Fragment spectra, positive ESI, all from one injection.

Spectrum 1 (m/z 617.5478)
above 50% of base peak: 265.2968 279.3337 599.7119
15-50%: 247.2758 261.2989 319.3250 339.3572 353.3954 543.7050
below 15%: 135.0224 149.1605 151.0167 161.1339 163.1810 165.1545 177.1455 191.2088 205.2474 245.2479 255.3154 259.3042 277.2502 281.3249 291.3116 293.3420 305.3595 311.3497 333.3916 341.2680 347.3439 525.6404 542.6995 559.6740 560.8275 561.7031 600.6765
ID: Tentative composition C40H73O4+. Much of the strong signal is not assigned to this ion. Elutes at 71.8 min.

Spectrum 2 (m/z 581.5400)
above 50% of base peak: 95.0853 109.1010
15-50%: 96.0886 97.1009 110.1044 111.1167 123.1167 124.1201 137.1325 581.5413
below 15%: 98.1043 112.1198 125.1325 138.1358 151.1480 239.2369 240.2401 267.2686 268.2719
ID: Tentative composition C37H71O4+. The selected precursor is its M+2 isotope peak. Confidence 0.51. Elutes at 71.9 min.

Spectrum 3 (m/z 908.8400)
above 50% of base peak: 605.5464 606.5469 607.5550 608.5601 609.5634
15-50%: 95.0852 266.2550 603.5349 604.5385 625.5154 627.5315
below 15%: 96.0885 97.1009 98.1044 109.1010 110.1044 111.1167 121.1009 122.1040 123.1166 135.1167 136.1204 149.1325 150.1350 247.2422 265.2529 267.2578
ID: Small ions: 149.1325 C11H17+, 135.1167 C10H15+, 123.1166 C9H15+, 121.1009 C9H13+, 111.1167 C8H15+, 109.1010 C8H13+, 97.1009 C7H13+, 95.0852 C7H11+. No formula scored well. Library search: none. Elutes at 72.0 min.

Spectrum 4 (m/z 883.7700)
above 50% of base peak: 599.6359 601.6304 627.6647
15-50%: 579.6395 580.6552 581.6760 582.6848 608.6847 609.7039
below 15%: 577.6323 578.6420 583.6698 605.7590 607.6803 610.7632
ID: Ion formula C55H104NaO6+; adduct and structure open. This scan alone may not settle the call. Elutes at 72.0 min.

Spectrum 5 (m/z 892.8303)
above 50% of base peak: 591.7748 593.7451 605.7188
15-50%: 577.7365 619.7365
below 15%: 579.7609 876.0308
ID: Ion formula C56H110NO6+; adduct and structure open. This scan alone may not settle the call. Elutes at 72.2 min.

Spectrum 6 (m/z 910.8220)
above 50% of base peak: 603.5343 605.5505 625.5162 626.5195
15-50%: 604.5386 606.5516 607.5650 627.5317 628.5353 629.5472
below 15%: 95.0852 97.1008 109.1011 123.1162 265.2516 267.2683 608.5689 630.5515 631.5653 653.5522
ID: Small ions: 123.1162 C9H15+, 109.1011 C8H13+, 97.1008 C7H13+, 95.0852 C7H11+. No formula scored well. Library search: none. Elutes at 72.2 min.

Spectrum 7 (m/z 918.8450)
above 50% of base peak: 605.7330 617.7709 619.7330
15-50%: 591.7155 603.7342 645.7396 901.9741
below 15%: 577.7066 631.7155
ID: Tentative composition C58H112NO6+. Elutes at 72.3 min.

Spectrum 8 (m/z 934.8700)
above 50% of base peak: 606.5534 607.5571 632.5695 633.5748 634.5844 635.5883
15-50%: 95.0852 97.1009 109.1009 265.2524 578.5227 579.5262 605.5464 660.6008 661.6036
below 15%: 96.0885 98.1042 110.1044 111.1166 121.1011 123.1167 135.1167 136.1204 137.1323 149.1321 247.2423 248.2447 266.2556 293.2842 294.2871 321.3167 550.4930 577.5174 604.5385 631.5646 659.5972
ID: Tentative composition C59H114NO6+. The selected precursor is its M+2 isotope peak. Elutes at 72.5 min.

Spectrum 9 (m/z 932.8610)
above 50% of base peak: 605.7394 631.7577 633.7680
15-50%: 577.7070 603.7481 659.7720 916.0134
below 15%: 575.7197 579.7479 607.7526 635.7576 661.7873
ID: Tentative composition C59H114NO6+. Elutes at 72.6 min.

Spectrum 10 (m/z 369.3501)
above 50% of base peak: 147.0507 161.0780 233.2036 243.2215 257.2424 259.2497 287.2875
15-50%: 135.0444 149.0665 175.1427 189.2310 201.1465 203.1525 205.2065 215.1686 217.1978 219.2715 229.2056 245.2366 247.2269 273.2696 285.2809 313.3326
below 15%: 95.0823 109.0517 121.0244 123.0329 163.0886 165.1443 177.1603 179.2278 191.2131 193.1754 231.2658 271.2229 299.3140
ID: Ion formula C27H45+; adduct and structure open. This scan alone may not settle the call. Much of the strong signal is not assigned to this ion. Elutes at 72.7 min.

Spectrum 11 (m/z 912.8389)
above 50% of base peak: 605.5502 [C39H73O4+] 627.5317 [C41H71O4+] 628.5352
15-50%: 606.5532 607.5652 [C39H75O4+] 608.5674 629.5482 [C41H73O4+] 630.5509
below 15%: 95.0854 [C7H11+] 97.1009 [C7H13+] 109.1010 [C8H13+] 265.2537 [C18H33O+] 267.2704 577.5192 [C37H69O4+] 599.5004 [C39H67O4+] 633.5745 634.5808 655.5611 656.5654
ID: Tentative composition C59H110NO5+. This scan alone may not settle the call. Confidence 0.74. Elutes at 72.8 min.

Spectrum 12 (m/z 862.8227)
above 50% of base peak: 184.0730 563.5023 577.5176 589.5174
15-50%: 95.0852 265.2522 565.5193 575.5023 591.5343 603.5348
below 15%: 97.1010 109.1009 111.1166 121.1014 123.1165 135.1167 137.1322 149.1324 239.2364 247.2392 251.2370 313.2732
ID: Small ions: 149.1324 C11H17+, 135.1167 C10H15+, 123.1165 C9H15+, 121.1014 C9H13+, 109.1009 C8H13+, 97.1010 C7H13+, 95.0852 C7H11+. No formula scored well. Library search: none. Elutes at 72.9 min.

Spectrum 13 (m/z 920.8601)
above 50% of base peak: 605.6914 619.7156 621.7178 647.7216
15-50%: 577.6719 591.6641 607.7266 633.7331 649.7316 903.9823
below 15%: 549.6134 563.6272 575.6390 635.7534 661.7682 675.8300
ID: Tentative composition C58H114NO6+. Elutes at 73.0 min.

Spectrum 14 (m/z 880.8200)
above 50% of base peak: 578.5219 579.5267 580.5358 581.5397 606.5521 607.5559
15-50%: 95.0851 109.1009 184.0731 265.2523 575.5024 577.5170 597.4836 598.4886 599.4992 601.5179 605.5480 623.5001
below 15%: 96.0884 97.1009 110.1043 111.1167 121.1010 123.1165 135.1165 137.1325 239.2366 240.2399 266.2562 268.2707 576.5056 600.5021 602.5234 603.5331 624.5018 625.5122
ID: Small ions: 137.1325 C10H17+, 135.1165 C10H15+, 123.1165 C9H15+, 121.1010 C9H13+, 111.1167 C8H15+, 109.1009 C8H13+, 97.1009 C7H13+, 95.0851 C7H11+. No formula scored well. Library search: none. Elutes at 73.1 min.

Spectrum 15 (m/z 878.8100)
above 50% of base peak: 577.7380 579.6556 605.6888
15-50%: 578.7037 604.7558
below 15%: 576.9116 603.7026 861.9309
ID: Ion formula C55H108NO6+; adduct and structure open. This scan alone may not settle the call. Elutes at 73.1 min.

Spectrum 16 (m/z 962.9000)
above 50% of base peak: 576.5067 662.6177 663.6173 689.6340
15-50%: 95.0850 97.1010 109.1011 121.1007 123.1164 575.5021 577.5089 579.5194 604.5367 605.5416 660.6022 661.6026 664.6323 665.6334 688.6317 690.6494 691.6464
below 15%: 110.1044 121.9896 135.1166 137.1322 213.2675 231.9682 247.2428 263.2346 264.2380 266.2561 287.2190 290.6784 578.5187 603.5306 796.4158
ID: Tentative composition C61H118NO6+. The selected precursor is its M+2 isotope peak. Confidence 0.66. Elutes at 73.3 min.

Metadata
Species: Papio anubis
Mass spectrometer: LTQ Orbitrap Velos (Thermo Scientific)
Preparation in this study: Lipid extraction from fetal left ventricle tissue; nanoACQUITY UPLC HSS T3 reverse-phase column, positive ESI, LTQ Orbitrap Velos, m/z 200-2000.
Material: fetal cardiac tissue
Title: MetaboLights MTBLS426 - GNPS Sexual dimorphism in the fetal cardiac response to maternal nutrient restriction.
Tags: Papio anubis
